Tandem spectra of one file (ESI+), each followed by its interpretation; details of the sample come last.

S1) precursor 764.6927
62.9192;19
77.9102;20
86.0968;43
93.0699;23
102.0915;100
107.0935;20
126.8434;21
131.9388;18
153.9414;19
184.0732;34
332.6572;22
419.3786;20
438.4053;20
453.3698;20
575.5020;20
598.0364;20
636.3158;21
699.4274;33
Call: Small ions: 102.0915 C5H12NO+, 93.0699 C7H9+, 86.0968 C5H12N+. Retention 11.4 min. CE 30.

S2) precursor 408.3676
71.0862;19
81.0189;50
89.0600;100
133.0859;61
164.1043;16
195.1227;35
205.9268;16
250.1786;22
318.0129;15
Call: Best ion formula, uncertain: C22H50NO5+. This spectrum alone may not be enough to confirm it. (p = 0.70) The spectrum may be mixed. Retention 11.4 min. CE 30.
Assigned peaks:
- 71.0862 C5H11+
- 81.0189 CH5O4+
- 195.1227 C8H19O5+
Chance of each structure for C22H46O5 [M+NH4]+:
- 2-[2-[2-(2-tetradecoxyethoxy)ethoxy]ethoxy]ethanol, CCCCCCCCCCCCCCOCCOCCOCCOCCO: 19%
- something else: 81%

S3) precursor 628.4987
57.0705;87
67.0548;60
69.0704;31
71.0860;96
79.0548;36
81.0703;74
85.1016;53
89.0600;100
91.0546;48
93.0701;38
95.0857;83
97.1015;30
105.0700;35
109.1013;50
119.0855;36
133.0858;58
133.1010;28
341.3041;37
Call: Tentatively CCCCCCCCCCCCCCOCCOCCOCCOCCOCCOCCOCCOCCOCCO or a related isomer (C32H66O10, [M+NH4]+). Likely class: Organooxygen compounds. A better scan would help confirm this. (p = 0.60) The spectrum may be mixed. Retention 11.4 min. CE 30.
Assigned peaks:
- 57.0705 C4H9+
- 67.0548 C5H7+
- 69.0704 C5H9+
- 71.0860 C5H11+
- 79.0548 C6H7+
- 81.0703 C6H9+
- 85.1016 C6H13+
- 89.0600 C4H9O2+
- 91.0546 C7H7+
- 93.0701 C7H9+
- 95.0857 C7H11+
- 97.1015 C7H13+
- 105.0700 C8H9+
- 109.1013 C8H13+
- 119.0855 C9H11+
- 133.0858 C6H13O3+
- 133.1010 C10H13+
Chance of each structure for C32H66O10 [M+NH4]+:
- CCCCCCCCCCCCCCOCCOCCOCCOCCOCCOCCOCCOCCOCCO: 60%
- something else: 40%

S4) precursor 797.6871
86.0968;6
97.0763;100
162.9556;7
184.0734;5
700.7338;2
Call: Small ions: 97.0763 C5H9N2+, 86.0968 C5H12N+. Retention 11.5 min. CE 30.

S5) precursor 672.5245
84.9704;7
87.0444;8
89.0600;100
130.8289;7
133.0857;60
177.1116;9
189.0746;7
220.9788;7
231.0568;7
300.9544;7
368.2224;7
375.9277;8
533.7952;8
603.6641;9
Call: Tentatively CCCCCCCCCCCCCCOCCOCCOCCOCCOCCOCCOCCOCCOCCOCCO or a related isomer (C34H70O11, [M+NH4]+). (p = 0.52). Retention 11.5 min. CE 30.
Assigned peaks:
- 87.0444 C4H7O2+
- 89.0600 C4H9O2+
- 133.0857 C6H13O3+
- 177.1116 C8H17O4+
Chance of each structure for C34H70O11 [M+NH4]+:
- CCCCCCCCCCCCCCOCCOCCOCCOCCOCCOCCOCCOCCOCCOCCO: 38%
- something else: 62%

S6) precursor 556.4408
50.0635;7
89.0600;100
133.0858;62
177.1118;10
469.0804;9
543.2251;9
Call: Tentatively Octaethylene glycol monododecyl ether, CCCCCCCCCCCCOCCOCCOCCOCCOCCOCCOCCOCCO or a related isomer (C28H58O9, [M+NH4]+). Likely class: Organooxygen compounds. (p = 0.52). Retention 11.4 min. CE 30.
Assigned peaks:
- 89.0600 C4H9O2+
- 133.0858 C6H13O3+
- 177.1118 C8H17O4+
Chance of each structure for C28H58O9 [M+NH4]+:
- Octaethylene glycol monododecyl ether, CCCCCCCCCCCCOCCOCCOCCOCCOCCOCCOCCOCCO: 41%
- something else: 59%

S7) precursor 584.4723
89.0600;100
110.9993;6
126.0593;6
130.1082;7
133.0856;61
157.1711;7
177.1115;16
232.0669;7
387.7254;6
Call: Tentatively CCCCCCCCCCCCCCOCCOCCOCCOCCOCCOCCOCCOCCO or a related isomer (C30H62O9, [M+NH4]+). Likely class: Organooxygen compounds. (p = 0.52). Retention 11.4 min. CE 30.
Assigned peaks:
- 89.0600 C4H9O2+
- 133.0856 C6H13O3+
- 177.1115 C8H17O4+
- 232.0669 C5H14NO9+
Chance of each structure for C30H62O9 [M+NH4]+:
- CCCCCCCCCCCCCCOCCOCCOCCOCCOCCOCCOCCOCCO: 45%
- something else: 55%

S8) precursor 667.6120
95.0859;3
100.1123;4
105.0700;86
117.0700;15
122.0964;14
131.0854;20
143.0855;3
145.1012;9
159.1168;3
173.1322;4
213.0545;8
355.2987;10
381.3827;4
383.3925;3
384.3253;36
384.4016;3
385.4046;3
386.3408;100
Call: Small ions: 145.1012 C11H13+, 131.0854 C10H11+, 122.0964 C8H12N+, 117.0700 C9H9+, 105.0700 C8H9+. Retention 11.4 min. CE 30.

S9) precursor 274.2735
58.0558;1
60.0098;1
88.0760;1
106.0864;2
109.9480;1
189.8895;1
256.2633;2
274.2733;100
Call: Tentatively Lauryldiethanolamine, CCCCCCCCCCCCN(CCO)CCO or a related isomer (C16H35NO2, [M+H]+). (p = 0.64). Retention 11.5 min. CE 30.
Assigned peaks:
- 88.0760 C4H10NO+
- 106.0864 C4H12NO2+
- 256.2633 C16H34NO+ (H2O lost)
- 274.2733 C16H36NO2+ (precursor)
Chance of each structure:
- Lauryldiethanolamine, CCCCCCCCCCCCN(CCO)CCO as [M+H]+: 64%
- Palmitic acid, CCCCCCCCCCCCCCCC(=O)O as [M+NH4]+: 6%
- something else: 30%

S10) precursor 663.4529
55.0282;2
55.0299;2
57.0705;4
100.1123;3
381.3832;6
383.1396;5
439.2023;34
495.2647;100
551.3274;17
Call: [M+H]+ of C42H63O4P, probably Tris(2,4-di-tert-butylphenyl)phosphate, CC(C)(C)c1ccc(OP(=O)(Oc2ccc(C(C)(C)C)cc2C(C)(C)C)Oc2ccc(C(C)(C)C)cc2C(C)(C)C)c(C(C)(C)C)c1. Retention 11.5 min. CE 30.

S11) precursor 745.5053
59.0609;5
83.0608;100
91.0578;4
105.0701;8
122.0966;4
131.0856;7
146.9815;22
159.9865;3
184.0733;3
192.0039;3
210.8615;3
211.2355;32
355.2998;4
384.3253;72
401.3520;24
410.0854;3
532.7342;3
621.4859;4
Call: Small ions: 131.0856 C10H11+, 105.0701 C8H9+, 83.0608 C4H7N2+, 59.0609 C2H7N2+. The spectrum may be mixed. Retention 11.4 min. CE 30.

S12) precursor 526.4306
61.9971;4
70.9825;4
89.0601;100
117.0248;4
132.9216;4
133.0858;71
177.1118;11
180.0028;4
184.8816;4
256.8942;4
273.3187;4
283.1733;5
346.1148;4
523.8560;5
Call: Best ion formula, uncertain: C27H60NO8+. This spectrum alone may not be enough to confirm it. (p = 0.80). Retention 11.5 min. CE 30.
Chance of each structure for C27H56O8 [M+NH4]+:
- CCCCCCCCCCCCCOCCOCCOCCOCCOCCOCCOCCO: 13%
- CC(C)CCCCCCCCCCOCCOCCOCCOCCOCCOCCOCCO: 10%
- something else: 77%

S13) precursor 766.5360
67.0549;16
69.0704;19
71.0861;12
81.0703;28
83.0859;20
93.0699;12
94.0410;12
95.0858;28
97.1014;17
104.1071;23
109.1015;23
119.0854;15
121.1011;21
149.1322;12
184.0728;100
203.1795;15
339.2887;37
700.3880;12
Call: Best ion formula, uncertain: C43H77NO8P+. Likely class: Glycerophospholipids. (p = 0.74). Retention 11.4 min. CE 30.
Assigned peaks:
- 67.0549 C5H7+
- 69.0704 C5H9+
- 71.0861 C5H11+
- 81.0703 C6H9+
- 83.0859 C6H11+
- 93.0699 C7H9+
- 95.0858 C7H11+
- 97.1014 C7H13+
- 104.1071 C5H14NO+
- 109.1015 C8H13+
- 119.0854 C9H11+
- 121.1011 C9H13+
- 149.1322 C11H17+
- 184.0728 C5H15NO4P+
- 203.1795 C15H23+
- 339.2887 C21H39O3+

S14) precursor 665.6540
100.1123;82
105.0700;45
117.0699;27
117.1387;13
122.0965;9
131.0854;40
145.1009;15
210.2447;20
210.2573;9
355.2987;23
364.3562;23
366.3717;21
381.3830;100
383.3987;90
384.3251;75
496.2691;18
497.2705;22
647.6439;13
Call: Likely formula C42H84N2O3 ([M+H]+, ion C42H85N2O3+). Retention 11.4 min. CE 30.

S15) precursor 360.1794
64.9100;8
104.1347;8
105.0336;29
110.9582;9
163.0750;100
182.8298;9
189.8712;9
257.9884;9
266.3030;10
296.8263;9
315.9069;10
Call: Best ion formula, uncertain: C20H26NO5+. A better scan would help confirm this. (p = 0.81). Retention 11.4 min. CE 30.
Assigned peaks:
- 105.0336 C7H5O+
- 163.0750 C10H11O2+
Chance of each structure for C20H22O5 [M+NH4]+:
- Di(propylene glycol) dibenzoate, CC(COCC(C)OC(=O)c1ccccc1)OC(=O)c1ccccc1: 32%
- 2-(2-benzoyloxypropoxy)propyl benzoate, CC(COC(=O)c1ccccc1)OCC(C)OC(=O)c1ccccc1: 3%
- something else: 65%

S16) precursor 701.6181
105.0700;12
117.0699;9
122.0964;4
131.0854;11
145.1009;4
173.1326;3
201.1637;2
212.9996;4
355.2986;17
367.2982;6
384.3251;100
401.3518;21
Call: Best ion formula, uncertain: C44H81N2O4+. Retention 11.5 min. CE 30.

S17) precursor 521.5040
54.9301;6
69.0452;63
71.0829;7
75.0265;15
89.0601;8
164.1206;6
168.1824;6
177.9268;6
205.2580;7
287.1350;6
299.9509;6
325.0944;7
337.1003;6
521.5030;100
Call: Small ions: 89.0601 C4H9O2+, 69.0452 C3H5N2+. Formula candidates: C33H65N2O2+ (27% of fragment height). Retention 11.4 min. CE 30.

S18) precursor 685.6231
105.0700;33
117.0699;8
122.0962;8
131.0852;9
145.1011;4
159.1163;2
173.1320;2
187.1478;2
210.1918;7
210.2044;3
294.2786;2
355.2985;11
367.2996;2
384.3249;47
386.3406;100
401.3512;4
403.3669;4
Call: Best ion formula, uncertain: C44H81N2O3+. Retention 11.5 min. CE 30.

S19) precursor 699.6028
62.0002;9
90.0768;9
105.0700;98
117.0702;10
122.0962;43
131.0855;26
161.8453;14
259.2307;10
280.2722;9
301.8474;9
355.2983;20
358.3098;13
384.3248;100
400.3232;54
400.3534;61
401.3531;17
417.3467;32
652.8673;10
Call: Best ion formula, uncertain: C44H79N2O4+. (p = 0.64). Retention 11.5 min. CE 30.
Assigned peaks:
- 105.0700 C8H9+
- 117.0702 C9H9+
- 122.0962 C8H12N+
- 131.0855 C10H11+
- 259.2307 C18H29N+•
- 358.3098 C24H40NO+
- 401.3531 C26H45N2O+
- 417.3467 C26H45N2O2+
Chance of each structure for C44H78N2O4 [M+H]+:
- CCCCCCC(O)CC=CCCCCCCCC(=O)NCc1cccc(CNC(=O)CCCCCCCCCCC(O)CCCCCC)c1 (in silico): 15%
- something else: 85%

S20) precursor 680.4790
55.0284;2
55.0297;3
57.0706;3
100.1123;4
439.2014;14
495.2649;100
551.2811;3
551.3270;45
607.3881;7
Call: [M+NH4]+ of C42H63O4P; best candidate, uncertain: Tris(2,4-di-tert-butylphenyl)phosphate, CC(C)(C)c1ccc(OP(=O)(Oc2ccc(C(C)(C)C)cc2C(C)(C)C)Oc2ccc(C(C)(C)C)cc2C(C)(C)C)c(C(C)(C)C)c1. Likely class: Organic phosphoric acids and derivatives. (p = 0.62). Retention 11.5 min. CE 30.
Assigned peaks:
- 495.2649 C30H40O4P+
Chance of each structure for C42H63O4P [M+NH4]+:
- Tris(2,4-di-tert-butylphenyl)phosphate, CC(C)(C)c1ccc(OP(=O)(Oc2ccc(C(C)(C)C)cc2C(C)(C)C)Oc2ccc(C(C)(C)C)cc2C(C)(C)C)c(C(C)(C)C)c1: 62%
- something else: 38%

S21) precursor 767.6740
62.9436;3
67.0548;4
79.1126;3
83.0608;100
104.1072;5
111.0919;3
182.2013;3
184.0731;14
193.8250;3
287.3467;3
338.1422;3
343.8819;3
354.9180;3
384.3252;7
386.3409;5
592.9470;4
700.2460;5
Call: Small ions: 104.1072 C5H14NO+, 83.0608 C4H7N2+. Retention 11.4 min. CE 30.

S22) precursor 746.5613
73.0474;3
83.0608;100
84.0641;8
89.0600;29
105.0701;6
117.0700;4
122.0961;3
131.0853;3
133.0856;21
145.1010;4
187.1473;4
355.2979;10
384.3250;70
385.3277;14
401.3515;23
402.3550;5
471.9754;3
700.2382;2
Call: Best ion formula, uncertain: C37H80NO13+. This spectrum alone may not be enough to confirm it. (p = 0.72) The spectrum may be mixed. Retention 11.5 min. CE 30.
Assigned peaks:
- 89.0600 C4H9O2+
- 105.0701 C8H9+
- 133.0856 C6H13O3+
- 145.1010 C11H13+

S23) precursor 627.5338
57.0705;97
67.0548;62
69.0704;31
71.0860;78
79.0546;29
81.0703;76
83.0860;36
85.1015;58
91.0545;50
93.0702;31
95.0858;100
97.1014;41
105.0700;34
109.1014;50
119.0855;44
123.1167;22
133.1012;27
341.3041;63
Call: Best ion formula, uncertain: C41H71O4+. (p = 0.51). Retention 11.5 min. CE 30.
Assigned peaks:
- 57.0705 C4H9+
- 67.0548 C5H7+
- 69.0704 C5H9+
- 71.0860 C5H11+
- 79.0546 C6H7+
- 81.0703 C6H9+
- 83.0860 C6H11+
- 85.1015 C6H13+
- 91.0545 C7H7+
- 93.0702 C7H9+
- 95.0858 C7H11+
- 97.1014 C7H13+
- 105.0700 C8H9+
- 109.1014 C8H13+
- 119.0855 C9H11+
- 123.1167 C9H15+
- 133.1012 C10H13+

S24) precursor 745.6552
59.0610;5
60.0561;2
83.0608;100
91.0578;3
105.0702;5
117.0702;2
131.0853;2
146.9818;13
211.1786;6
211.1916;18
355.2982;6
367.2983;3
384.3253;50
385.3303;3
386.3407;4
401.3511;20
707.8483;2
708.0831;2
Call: Small ions: 105.0702 C8H9+, 83.0608 C4H7N2+. Retention 11.4 min. CE 30.

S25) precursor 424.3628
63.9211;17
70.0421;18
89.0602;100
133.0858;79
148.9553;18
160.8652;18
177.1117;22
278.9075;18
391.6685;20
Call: Tentatively Laureth-5, CCCCCCCCCCCCOCCOCCOCCOCCOCCO or a related isomer (C22H46O6, [M+NH4]+). (p = 0.69). Retention 11.5 min. CE 30.
Chance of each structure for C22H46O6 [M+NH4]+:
- Laureth-5, CCCCCCCCCCCCOCCOCCOCCOCCOCCO: 23%
- CCCCCCCCOCCOCCOCCOCCOCCOCCCC: 4%
- something else: 73%

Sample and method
Mass spectrometer: Thermo Q Exactive HF-X Orbitrap
Run type: pooled QC
Method: reversed phase C30, polarity switching
Sample metadata: material: Blood (plasma); sec fraction: QC Pool; sample source: Plasma VLDL Fraction
Title: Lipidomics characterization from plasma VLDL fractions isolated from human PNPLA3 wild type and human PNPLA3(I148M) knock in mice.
